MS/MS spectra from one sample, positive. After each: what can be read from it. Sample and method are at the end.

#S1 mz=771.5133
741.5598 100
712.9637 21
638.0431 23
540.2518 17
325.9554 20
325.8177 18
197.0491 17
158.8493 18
Best ion formula, uncertain: C51H72KO3+. This ion alone may not settle the call. Eluted at 1937 s.

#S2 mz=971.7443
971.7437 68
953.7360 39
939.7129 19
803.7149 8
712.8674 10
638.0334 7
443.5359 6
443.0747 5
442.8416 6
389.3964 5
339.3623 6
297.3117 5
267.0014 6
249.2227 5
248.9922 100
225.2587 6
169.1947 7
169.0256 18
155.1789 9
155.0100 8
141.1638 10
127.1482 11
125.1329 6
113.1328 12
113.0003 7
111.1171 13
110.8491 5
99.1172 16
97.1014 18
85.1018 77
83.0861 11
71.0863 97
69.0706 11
Neutral losses: H2O to 953.7360. By mass alone: 169.0256 C6H5N2O4+, 127.1482 C9H19+, 125.1329 C9H17+, 113.1328 C8H17+, 111.1171 C8H15+, 99.1172 C7H15+, 97.1014 C7H13+, 85.1018 C6H13+, 83.0861 C6H11+, 71.0863 C5H11+, 69.0706 C5H9+. Eluted at 1942 s.

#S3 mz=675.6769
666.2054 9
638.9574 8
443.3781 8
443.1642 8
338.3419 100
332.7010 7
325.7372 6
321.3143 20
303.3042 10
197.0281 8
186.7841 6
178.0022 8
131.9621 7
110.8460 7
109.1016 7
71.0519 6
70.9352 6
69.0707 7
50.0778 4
Composition C44H87N2O2+; not identified further. A better scan would help confirm this. Eluted at 1946 s.

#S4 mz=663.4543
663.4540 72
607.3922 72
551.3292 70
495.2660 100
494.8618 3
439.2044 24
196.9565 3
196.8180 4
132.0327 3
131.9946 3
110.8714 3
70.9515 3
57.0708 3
[M+H]+ of C42H63O4P, probably Tris(2,4-di-tert-butylphenyl)phosphate, CC(C)(C)c1ccc(OP(=O)(Oc2ccc(C(C)(C)C)cc2C(C)(C)C)Oc2ccc(C(C)(C)C)cc2C(C)(C)C)c(C(C)(C)C)c1. Eluted at 1947 s.

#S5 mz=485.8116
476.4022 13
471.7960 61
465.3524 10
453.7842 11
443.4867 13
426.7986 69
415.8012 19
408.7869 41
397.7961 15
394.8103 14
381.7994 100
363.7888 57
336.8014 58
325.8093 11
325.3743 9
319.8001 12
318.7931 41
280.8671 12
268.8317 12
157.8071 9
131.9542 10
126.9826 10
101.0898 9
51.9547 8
Likely inorganic or metal-containing ion. Eluted at 1954 s.

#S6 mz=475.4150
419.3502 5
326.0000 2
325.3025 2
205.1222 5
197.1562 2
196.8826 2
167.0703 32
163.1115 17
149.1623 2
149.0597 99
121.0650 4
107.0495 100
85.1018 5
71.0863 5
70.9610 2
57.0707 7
[M+H]+ of C31H54O3; probably octadecyl 3-(3-tert-butyl-4-hydroxyphenyl)propanoate, CCCCCCCCCCCCCCCCCCOC(=O)CCc1ccc(O)c(C(C)(C)C)c1 or a near isomer. Eluted at 1961 s.
Annotated peaks: 167.0703: C9H11O3+ | 149.0597: C9H9O2+ | 107.0495: C7H7O+ | 85.1018: C6H13+ | 71.0863: C5H11+ | 57.0707: C4H9+
Candidates for C31H54O3 [M+H]+, with the chance of each: octadecyl 3-(3-tert-butyl-4-hydroxyphenyl)propanoate, CCCCCCCCCCCCCCCCCCOC(=O)CCc1ccc(O)c(C(C)(C)C)c1: 0.71 | tetradecyl 3-(3,5-ditert-butyl-4-hydroxyphenyl)propanoate, CCCCCCCCCCCCCCOC(=O)CCc1cc(C(C)(C)C)c(O)c(C(C)(C)C)c1: 0.04 | not listed: 0.25

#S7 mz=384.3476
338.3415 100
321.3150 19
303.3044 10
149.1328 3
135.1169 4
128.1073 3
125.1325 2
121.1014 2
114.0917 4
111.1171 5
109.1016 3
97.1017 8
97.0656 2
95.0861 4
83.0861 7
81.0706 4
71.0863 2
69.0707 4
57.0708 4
Composition C23H46NO3+; not identified further. Eluted at 1965 s.

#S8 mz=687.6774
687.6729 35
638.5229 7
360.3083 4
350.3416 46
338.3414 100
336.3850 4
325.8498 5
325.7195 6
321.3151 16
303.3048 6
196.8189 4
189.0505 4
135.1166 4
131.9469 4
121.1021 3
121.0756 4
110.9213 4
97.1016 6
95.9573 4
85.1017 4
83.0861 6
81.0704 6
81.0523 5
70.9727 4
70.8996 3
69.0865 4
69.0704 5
Best ion formula, uncertain: C45H87N2O2+. A better scan would help confirm this. Eluted at 1965 s.

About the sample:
Organism or sample type: Natronolimnobius innermongolicus
Mass spectrometer: Q Exactive
Run details: strain: JCM 12255; material: archaeal cells, intact polar lipids
Data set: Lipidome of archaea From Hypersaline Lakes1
Keywords: hypersaline lakes, lipids, archaea, sulfur-respiring haloarchaea
MassIVE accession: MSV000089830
